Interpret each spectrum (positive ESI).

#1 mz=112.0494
52.0185/14 "C3H2N+"
56.9638/7
65.9255/5
67.0286/6 "C3H3N2+"
68.0140/5
68.9798/4
68.9988/10
69.0432/23 "C3H5N2+"
70.0284/5 "C3H4NO+"
71.0243/5 "C2H3N2O+"
72.9370/5
79.0537/5
88.9879/5
95.0230/100 "C4H3N2O+"
95.0641/5
112.0489/67 "C4H6N3O+ precursor"
Call: Likely formula C4H5N3O ([M+H]+, ion C4H6N3O+). This scan alone may not settle the call. Estimated probability 0.93. RT = 124 s

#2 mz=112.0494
52.0173/100 "C3H2N+"
52.0480/6
52.0567/4
53.0218/33
55.9324/13
56.9643/62
67.0276/52 "C3H3N2+"
68.0136/34 "C3H2NO+"
71.0244/17 "C2H3N2O+"
71.9282/17
71.9487/14
95.0224/33 "C4H3N2O+"
Call: Likely formula C4H5N3O ([M+H]+, ion C4H6N3O+). This scan alone may not settle the call. Estimated probability 0.93. RT = 124 s

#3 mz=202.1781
56.9657/8
57.0691/13 "C4H9+"
58.0720/4
62.0600/28 "C2H8NO+"
67.0026/4
67.0539/8 "C5H7+"
68.0479/5 "C4H6N+"
71.0477/5 "C4H7O+"
84.0786/4
85.0645/13 "C5H9O+"
95.0324/5
96.9442/5
98.9349/4
102.0903/100 "C5H12NO+"
102.1338/4
103.0941/13
110.9725/8
112.0287/4
118.0325/4
123.1165/5 "C9H15+"
128.1057/4 "C7H14NO+"
139.0236/4
142.0596/4
155.0060/5
160.9041/12
176.8986/6
192.0173/4
202.1776/12 "C11H24NO2+ precursor"
Call: Likely 4-Hydroxy-1-(2-hydroxyethyl)-2,2,6,6-tetramethylpiperidine, CC1(C)CC(O)CC(C)(C)N1CCO (C11H23NO2, [M+H]+). Estimated probability 0.83. RT = 128 s.
Ranked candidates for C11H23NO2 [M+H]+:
- 4-Hydroxy-1-(2-hydroxyethyl)-2,2,6,6-tetramethylpiperidine, CC1(C)CC(O)CC(C)(C)N1CCO: 0.83
- other: 0.17

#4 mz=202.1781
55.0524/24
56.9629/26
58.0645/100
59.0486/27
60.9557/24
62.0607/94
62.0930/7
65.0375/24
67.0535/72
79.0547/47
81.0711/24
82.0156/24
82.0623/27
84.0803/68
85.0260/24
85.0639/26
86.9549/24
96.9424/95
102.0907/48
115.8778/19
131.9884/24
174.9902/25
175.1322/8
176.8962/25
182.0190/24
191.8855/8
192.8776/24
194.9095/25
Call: [M+H]+ of C11H23NO2; best candidate, uncertain: 4-Hydroxy-1-(2-hydroxyethyl)-2,2,6,6-tetramethylpiperidine, CC1(C)CC(O)CC(C)(C)N1CCO. RT = 128 s

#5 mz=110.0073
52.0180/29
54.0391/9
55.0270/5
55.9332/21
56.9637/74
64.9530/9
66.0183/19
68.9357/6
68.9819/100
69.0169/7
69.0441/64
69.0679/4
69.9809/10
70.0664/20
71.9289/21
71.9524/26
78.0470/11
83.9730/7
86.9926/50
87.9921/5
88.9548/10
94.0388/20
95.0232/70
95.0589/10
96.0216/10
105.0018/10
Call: Likely inorganic or metal-containing ion. This scan alone may not settle the call. Estimated probability 0.74. RT = 130 s

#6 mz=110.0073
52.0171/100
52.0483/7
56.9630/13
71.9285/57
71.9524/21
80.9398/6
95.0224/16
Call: Likely inorganic or metal-containing ion. This scan alone may not settle the call. Estimated probability 0.70. RT = 130 s

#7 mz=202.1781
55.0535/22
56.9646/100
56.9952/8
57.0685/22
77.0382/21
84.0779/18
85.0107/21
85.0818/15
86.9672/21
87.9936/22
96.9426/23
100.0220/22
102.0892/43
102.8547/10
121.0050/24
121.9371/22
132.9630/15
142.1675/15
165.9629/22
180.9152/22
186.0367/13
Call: Tentative composition C11H24NO2+. Much of the strong signal is not assigned to this ion. RT = 133 s

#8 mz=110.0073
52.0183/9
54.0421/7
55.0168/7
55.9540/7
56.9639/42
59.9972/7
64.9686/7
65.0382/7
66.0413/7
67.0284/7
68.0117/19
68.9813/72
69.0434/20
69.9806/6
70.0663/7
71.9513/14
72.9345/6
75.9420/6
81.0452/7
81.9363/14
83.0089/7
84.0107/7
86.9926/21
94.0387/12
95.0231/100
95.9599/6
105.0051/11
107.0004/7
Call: Fragments with one fitting formula: 52.0183 C3H2N+. No confident formula. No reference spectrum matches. RT = 133 s

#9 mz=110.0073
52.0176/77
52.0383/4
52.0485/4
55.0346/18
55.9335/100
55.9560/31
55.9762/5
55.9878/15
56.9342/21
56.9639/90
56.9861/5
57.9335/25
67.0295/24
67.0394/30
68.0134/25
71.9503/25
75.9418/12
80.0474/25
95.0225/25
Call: Fragments with one fitting formula: 52.0176 C3H2N+. No confident formula. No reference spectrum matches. RT = 134 s

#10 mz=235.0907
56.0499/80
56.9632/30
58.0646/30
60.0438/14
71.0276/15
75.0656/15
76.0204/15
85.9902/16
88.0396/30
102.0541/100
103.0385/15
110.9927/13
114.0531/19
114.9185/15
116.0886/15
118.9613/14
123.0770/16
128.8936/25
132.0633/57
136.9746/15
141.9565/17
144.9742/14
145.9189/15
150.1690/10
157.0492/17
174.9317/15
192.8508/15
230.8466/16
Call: Likely formula C8H14N2O6 ([M+H]+, ion C8H15N2O6+). RT = 135 s

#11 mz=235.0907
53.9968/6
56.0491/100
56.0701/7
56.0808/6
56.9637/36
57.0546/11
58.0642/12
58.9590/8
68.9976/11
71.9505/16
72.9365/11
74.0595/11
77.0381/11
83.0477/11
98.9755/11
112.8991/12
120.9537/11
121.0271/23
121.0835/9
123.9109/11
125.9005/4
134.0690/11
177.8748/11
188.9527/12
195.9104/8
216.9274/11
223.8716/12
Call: Ion formula C8H15N2O6+; adduct and structure open. This scan alone may not settle the call. RT = 139 s

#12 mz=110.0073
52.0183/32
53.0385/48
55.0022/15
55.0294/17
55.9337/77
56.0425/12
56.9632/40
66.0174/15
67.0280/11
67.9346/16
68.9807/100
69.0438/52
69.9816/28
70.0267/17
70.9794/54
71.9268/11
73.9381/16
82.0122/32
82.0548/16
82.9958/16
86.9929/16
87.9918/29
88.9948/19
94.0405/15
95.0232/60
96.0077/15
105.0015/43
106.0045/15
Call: Losses from the precursor: HCN to 82.9958, CO to 82.0122, CO2 to 66.0174. Fragments with one fitting formula: 55.0294 C2H3N2+, 52.0183 C3H2N+. No confident formula. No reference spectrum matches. RT = 140 s

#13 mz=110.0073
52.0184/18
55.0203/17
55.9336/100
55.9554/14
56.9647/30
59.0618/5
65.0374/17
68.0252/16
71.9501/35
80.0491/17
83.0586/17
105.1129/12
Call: Fragments with one fitting formula: 52.0184 C3H2N+. No confident formula. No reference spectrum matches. RT = 141 s

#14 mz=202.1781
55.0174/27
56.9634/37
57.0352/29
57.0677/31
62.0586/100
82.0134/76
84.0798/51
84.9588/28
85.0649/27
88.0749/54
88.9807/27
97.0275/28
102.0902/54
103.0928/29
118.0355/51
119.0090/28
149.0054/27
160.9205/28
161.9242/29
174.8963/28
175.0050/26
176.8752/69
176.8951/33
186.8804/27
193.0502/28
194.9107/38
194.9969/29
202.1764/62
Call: Fragments with one fitting formula: 88.0749 C4H10NO+, 84.0798 C5H10N+, 62.0586 C2H8NO+. Commonly read as 84.0798 (lysine or pipecolate immonium), though other structures fit. No confident formula. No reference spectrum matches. RT = 142 s

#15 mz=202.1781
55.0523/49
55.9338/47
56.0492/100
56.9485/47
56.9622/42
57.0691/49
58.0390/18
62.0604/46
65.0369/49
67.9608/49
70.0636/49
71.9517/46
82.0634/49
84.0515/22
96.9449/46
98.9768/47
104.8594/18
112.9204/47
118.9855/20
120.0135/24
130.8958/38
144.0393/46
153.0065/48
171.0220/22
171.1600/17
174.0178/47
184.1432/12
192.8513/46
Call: Tentative composition C11H24NO2+. Much of the strong signal is not assigned to this ion. RT = 143 s

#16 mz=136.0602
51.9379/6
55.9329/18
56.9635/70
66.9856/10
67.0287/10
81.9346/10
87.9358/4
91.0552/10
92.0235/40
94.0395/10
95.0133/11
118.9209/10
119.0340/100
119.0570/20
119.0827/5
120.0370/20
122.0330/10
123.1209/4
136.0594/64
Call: Ion formula C5H6N5+; adduct and structure open. RT = 145 s

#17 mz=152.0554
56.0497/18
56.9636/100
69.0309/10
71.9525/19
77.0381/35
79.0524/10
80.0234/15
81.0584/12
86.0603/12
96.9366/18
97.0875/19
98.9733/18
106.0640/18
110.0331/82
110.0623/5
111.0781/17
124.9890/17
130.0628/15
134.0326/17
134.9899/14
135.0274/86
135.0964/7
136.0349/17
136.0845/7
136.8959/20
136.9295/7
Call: Ion formula C5H6N5O+; adduct and structure open. Much of the strong signal is not assigned to this ion. RT = 147 s

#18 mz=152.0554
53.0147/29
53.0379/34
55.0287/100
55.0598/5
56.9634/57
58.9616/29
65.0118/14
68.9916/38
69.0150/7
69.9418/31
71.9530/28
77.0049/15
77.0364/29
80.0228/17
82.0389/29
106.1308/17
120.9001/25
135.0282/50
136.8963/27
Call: Ion formula C5H6N5O+; adduct and structure open. Much of the strong signal is not assigned to this ion. RT = 147 s

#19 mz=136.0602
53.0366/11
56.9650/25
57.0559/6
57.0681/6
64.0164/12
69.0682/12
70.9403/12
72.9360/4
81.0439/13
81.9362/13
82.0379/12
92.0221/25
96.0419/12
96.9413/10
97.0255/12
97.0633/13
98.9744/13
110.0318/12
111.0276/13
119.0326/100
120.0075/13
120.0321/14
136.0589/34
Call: Ion formula C5H6N5+; adduct and structure open. This scan alone may not settle the call. Much of the strong signal is not assigned to this ion. RT = 149 s

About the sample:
Organism: Brachypodium distachyon and Pseudomonas fluorescens
Acquired on: 6520 Quadrupole Time-of-Flight LC/MS
Run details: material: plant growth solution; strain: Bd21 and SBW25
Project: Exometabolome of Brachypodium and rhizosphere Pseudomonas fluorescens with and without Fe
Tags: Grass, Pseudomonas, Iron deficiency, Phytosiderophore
